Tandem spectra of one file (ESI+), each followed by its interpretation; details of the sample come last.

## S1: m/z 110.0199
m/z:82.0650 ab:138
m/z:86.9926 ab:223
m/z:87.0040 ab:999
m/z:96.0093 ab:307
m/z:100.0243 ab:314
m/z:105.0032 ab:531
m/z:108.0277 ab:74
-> Likely magnesium adduct ion: MgC2H4N3O+. This scan alone may not settle the call. Estimated probability 0.90. Retention 449 s.

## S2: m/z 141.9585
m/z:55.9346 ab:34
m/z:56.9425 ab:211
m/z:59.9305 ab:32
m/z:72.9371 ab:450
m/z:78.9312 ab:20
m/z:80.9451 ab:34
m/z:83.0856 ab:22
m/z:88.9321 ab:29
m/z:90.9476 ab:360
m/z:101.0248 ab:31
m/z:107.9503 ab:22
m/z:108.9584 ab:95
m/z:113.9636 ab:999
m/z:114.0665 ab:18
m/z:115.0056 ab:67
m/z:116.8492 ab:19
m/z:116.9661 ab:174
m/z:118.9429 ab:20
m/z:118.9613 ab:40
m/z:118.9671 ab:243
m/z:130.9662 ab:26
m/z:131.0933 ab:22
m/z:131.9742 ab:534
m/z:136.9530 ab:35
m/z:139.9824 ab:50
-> Likely inorganic or metal-containing ion. Estimated probability 0.80. Retention 449 s.

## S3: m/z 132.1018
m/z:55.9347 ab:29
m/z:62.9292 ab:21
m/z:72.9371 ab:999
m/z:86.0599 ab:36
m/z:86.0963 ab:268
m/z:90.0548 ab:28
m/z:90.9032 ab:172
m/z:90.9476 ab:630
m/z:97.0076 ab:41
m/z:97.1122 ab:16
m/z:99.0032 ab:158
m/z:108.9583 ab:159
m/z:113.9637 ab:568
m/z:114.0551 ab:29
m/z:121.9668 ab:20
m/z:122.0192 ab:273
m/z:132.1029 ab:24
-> Ion formula C6H14NO2+; adduct and structure open. Much of the strong signal is not assigned to this ion. Retention 451 s.

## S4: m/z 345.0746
m/z:70.0115 ab:42
m/z:156.0107 ab:58 annotation:C6H6NO2S+ loss of C7H11NO5
m/z:189.8726 ab:44
m/z:193.8941 ab:40
m/z:198.0213 ab:232 annotation:C8H8NO3S+ loss of C5H9NO4
m/z:236.1948 ab:45
m/z:240.0324 ab:150 annotation:C10H10NO4S+ loss of C3H7NO3
m/z:253.2396 ab:41
m/z:257.0587 ab:999 annotation:C10H13N2O4S+ loss of C3H4O3
m/z:258.0421 ab:104 annotation:C10H12NO5S+ loss of C3H5NO2
m/z:261.0538 ab:225 annotation:C9H13N2O5S+ loss of C4H4O2
m/z:303.0641 ab:804 annotation:C11H15N2O6S+ loss of C2H2O
-> C13H17N2O7S+; most likely C13H16N2O7S as [M+H]+. No structure assigned. This scan alone may not settle the call. Estimated probability 0.71. Retention 451 s.

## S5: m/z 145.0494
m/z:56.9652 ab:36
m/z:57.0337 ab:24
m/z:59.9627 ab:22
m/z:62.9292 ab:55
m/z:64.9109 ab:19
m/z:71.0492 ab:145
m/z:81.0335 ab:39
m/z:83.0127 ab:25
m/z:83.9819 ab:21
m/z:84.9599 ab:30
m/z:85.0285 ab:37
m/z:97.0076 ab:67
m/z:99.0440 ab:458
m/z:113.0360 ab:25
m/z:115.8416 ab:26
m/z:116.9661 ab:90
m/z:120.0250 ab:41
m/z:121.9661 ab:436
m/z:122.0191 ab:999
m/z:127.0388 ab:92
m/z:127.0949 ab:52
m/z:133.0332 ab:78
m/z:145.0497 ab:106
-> Ion formula C6H9O4+; adduct and structure open. Much of the strong signal is not assigned to this ion. Retention 451 s.

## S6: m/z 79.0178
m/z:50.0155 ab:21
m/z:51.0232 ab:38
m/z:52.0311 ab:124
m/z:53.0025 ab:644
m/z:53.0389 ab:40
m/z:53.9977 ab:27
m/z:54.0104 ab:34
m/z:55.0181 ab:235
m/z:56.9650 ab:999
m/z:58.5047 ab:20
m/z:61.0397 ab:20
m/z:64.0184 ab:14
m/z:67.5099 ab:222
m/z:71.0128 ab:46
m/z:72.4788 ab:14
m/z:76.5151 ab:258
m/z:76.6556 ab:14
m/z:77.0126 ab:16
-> Ion formula C5H3O+; adduct and structure open. Possibly formed in the source. Retention 452 s.

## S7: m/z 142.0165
m/z:56.9425 ab:35
m/z:72.9371 ab:71
m/z:87.9948 ab:23
m/z:90.9476 ab:56
m/z:108.9584 ab:14
m/z:113.9636 ab:142
m/z:115.0057 ab:999 annotation:C4H4ClN2+ loss of HCN
m/z:116.9662 ab:27
m/z:118.9671 ab:34
m/z:131.9742 ab:76
m/z:142.0166 ab:588 annotation:C5H5ClN3+ (precursor)
-> Best ion formula, uncertain: C5H5ClN3+. Estimated probability 0.60. Retention 453 s.
Possible structures for C5H4ClN3 [M+H]+ (probability): 2-(4-chloropyrazol-1-yl)acetonitrile, N#CCn1cc(Cl)cn1, p=13%; N#CCc1[nH]cnc1Cl (in silico), p=6%; not listed, p=81%

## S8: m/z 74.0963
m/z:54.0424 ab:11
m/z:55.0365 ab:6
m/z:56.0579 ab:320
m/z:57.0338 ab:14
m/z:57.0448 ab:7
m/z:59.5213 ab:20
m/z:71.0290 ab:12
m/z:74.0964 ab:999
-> Ion formula C4H12N+; adduct and structure open. Retention 453 s.

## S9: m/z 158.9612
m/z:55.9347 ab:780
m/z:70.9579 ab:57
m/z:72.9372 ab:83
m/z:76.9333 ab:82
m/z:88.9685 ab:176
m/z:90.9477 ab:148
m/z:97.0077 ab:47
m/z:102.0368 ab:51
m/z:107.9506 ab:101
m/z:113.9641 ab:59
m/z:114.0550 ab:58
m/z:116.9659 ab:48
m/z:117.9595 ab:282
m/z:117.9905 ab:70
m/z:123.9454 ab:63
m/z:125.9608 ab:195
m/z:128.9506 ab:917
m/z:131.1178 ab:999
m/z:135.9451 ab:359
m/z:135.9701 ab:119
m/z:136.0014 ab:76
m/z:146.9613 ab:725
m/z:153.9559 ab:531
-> Likely inorganic or metal-containing ion. Estimated probability 0.80. Retention 453 s.

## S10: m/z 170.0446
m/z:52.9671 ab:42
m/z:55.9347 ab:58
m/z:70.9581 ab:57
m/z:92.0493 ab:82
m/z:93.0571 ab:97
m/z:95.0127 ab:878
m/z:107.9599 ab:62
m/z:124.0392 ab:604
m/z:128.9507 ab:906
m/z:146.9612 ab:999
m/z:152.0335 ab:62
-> Ion formula C7H8NO4+; adduct and structure open. Retention 455 s.

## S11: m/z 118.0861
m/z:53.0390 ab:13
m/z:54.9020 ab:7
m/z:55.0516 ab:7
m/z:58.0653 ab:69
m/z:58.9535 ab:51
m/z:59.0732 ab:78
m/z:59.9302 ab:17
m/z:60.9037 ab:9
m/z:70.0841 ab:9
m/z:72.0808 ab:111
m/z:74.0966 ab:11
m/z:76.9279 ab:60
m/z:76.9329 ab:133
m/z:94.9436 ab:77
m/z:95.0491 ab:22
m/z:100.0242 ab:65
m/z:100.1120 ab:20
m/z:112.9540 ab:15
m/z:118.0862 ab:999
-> Ion formula C5H12NO2+; adduct and structure open. Retention 455 s.

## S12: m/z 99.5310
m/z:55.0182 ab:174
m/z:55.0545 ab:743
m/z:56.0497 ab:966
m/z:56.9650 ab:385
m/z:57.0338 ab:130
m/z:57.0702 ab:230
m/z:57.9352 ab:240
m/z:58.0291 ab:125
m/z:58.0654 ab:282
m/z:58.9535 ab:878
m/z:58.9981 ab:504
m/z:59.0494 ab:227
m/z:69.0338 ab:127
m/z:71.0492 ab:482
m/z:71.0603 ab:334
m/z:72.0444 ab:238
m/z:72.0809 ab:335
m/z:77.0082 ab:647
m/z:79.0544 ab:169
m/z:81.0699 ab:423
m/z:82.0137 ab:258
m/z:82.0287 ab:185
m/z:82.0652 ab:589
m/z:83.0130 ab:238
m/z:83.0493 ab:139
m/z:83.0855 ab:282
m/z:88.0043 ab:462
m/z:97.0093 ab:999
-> No formula scored well. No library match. Retention 456 s.

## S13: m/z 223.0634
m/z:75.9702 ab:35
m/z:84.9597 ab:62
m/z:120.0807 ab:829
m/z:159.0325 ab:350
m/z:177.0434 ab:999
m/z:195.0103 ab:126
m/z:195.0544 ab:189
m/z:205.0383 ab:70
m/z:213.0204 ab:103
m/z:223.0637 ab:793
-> Likely metal adduct ion. Estimated probability 0.53. Retention 456 s.

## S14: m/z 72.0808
m/z:53.0389 ab:15
m/z:55.0545 ab:665 annotation:C4H7+ loss of NH3
m/z:56.0497 ab:21
m/z:57.0576 ab:220
m/z:72.0808 ab:999 annotation:C4H10N+ (precursor)
-> Ion formula C4H10N+; adduct and structure open. Estimated probability 1.00. Retention 456 s.

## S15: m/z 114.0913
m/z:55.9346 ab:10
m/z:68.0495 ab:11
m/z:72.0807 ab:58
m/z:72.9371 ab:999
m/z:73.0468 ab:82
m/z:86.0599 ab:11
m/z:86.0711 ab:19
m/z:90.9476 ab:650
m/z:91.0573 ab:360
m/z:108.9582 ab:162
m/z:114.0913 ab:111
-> Ion formula C6H12NO+; adduct and structure open. Another ion of the same compound would help confirm this. Much of the strong signal is not assigned to this ion. Retention 457 s.

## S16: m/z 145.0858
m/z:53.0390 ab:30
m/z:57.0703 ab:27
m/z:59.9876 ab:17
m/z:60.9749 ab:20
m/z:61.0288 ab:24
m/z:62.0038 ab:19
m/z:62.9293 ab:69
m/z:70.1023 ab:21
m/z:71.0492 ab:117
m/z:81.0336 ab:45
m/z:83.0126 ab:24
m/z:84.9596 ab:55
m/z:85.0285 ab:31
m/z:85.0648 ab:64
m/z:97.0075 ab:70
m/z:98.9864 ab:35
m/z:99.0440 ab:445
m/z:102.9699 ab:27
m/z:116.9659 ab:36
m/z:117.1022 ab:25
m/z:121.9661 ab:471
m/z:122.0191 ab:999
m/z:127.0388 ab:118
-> C7H13O3+; most likely C7H12O3 as [M+H]+. No structure assigned. Much of the strong signal is not assigned to this ion. Retention 458 s.

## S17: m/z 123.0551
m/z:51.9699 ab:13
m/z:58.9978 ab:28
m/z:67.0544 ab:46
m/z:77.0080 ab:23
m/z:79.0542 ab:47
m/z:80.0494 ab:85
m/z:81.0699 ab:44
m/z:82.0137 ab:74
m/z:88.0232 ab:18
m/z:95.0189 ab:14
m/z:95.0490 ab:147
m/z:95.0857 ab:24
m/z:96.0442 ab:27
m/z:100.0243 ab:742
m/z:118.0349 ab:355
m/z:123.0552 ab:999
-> Best ion formula, uncertain: C6H7N2O+. Retention 458 s.

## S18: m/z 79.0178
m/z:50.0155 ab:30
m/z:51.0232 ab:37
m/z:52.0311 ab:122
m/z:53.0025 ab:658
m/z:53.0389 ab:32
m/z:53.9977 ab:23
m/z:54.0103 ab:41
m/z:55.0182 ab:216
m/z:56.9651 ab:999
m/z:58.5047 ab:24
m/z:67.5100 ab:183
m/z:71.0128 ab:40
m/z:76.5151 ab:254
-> Ion formula C5H3O+; adduct and structure open. Possibly formed in the source. Retention 459 s.

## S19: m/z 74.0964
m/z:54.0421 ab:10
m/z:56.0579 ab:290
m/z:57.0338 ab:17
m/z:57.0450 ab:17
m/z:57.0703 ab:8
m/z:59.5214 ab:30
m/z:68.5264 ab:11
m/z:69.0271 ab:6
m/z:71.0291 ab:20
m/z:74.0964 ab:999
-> Ion formula C4H12N+; adduct and structure open. Retention 460 s.

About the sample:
Organism: Homo sapiens
Sample: method: LC-MS/MS positive, data-dependent MS2 setting IE0; material: serum
Data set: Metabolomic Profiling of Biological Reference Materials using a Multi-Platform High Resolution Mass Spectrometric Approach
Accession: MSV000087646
